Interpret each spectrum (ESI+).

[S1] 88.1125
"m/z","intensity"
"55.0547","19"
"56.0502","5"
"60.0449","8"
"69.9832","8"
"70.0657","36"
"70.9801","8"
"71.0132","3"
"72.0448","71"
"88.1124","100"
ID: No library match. No formula scored well. The spectrum may be mixed. It comes off at 267 s. CE 40.

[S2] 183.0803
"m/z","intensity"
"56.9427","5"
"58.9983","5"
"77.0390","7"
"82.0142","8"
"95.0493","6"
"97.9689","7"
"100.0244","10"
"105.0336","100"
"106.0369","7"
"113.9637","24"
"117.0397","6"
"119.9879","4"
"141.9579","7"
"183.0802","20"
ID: [M+H]+ of C13H10O, probably Benzophenone, O=C(c1ccccc1)c1ccccc1. Estimated probability 0.80. The spectrum may be mixed. It comes off at 267 s. CE 40.
Peak assignments: 77.0390: C6H5+ phenyl; 95.0493: C6H7O+ (C7H4 lost); 105.0336: C7H5O+ benzoyl; 183.0802: precursor
Possible structures for C13H10O [M+H]+ (probability): Benzophenone, O=C(c1ccccc1)c1ccccc1 80%; none of these 20%

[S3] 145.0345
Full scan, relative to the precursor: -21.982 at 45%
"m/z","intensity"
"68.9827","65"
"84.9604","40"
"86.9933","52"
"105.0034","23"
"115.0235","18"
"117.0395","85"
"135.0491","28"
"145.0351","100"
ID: Likely magnesium adduct ion: MgC4H9O4+. Estimated probability 0.53. It comes off at 267 s. CE 40.

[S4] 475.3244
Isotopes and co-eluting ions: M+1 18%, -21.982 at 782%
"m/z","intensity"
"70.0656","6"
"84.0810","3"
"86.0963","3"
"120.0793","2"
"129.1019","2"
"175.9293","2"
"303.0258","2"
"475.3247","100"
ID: Tentatively O=C1CCCCC(=O)NCCCCCCNC(=O)CCCCC(=O)NCCCCCCN1 (C24H44N4O4, [M+Na]+). Another ion of the same compound would help confirm this. Estimated probability 0.59. It comes off at 267 s. CE 40.
Peak assignments: 70.0656: C4H8N+; 84.0810: C5H10N+; 86.0963: C5H12N+; 120.0793: C6H11NNa+; 129.1019: C6H13N2O+; 475.3247: precursor

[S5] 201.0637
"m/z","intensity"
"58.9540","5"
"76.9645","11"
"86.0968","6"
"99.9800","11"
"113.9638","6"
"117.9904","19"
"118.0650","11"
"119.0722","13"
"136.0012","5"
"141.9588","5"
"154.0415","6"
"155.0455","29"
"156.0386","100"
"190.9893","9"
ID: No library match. No formula scored well. By mass alone: 155.0455 C6H7N2O3+, 118.0650 C8H8N+. The spectrum may be mixed. It comes off at 267 s. CE 40.

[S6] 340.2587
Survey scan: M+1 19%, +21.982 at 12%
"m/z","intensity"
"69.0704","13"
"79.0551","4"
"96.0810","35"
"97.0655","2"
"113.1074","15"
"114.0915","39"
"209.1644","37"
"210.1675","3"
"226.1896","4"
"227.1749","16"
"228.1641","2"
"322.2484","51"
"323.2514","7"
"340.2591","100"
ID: [M+H]+ of C18H33N3O3, probably O=C1CCCCCNC(=O)CCCCCNC(=O)CCCCCN1. Estimated probability 0.75. It comes off at 267 s. CE 40.
Peak assignments: 69.0704: C5H9+; 79.0551: C6H7+; 96.0810: C6H10N+; 113.1074: C6H13N2+; 114.0915: C6H12NO+; 209.1644: C12H21N2O+; 227.1749: C12H23N2O2+; 322.2484: C18H32N3O2+ (H2O lost); 340.2591: precursor
Possible structures for C18H33N3O3 [M+H]+ (probability): O=C1CCCCCNC(=O)CCCCCNC(=O)CCCCCN1 75%; none of these 25%

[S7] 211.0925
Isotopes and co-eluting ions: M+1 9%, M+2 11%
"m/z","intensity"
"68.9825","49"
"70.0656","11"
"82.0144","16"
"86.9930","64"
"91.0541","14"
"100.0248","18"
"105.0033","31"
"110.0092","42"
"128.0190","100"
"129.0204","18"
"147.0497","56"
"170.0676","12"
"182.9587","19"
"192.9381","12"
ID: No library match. No formula scored well. It comes off at 267 s. CE 40.

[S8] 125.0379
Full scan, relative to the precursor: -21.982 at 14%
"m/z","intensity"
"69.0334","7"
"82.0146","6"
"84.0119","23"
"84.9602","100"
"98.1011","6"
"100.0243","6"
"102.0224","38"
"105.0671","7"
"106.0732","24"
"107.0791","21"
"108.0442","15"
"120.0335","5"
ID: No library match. No formula scored well. It comes off at 267 s. CE 40.

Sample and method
Organism: Homo sapiens
Instrument: Thermo Q Exactive HF-X Orbitrap
Material: gastric cancer cells
Method: positive ion mode
Strain: SNU-668 Erastin-resistant
Genotype: ESRP1 knockdown (shRNA)
Sample metadata: treatment: Knockout; chromatography: Reversed phase; ACQUITY UPLC HSS T3 (100 x 2.1 mm, 1.8 µm)
Project: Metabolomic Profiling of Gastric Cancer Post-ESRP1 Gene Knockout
